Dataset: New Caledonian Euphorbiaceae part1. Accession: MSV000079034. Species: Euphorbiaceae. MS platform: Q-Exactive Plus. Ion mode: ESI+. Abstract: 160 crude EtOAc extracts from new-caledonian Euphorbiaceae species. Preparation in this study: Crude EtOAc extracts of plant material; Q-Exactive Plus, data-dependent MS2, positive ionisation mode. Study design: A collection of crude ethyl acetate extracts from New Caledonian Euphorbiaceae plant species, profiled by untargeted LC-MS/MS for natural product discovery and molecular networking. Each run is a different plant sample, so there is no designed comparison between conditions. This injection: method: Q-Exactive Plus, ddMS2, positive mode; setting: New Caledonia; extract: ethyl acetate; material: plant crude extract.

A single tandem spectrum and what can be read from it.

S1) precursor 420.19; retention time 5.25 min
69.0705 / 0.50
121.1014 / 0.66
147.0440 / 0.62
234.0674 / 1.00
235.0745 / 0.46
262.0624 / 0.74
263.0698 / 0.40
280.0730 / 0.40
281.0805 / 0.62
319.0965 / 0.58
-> Small ions: 69.0705 C5H9+.
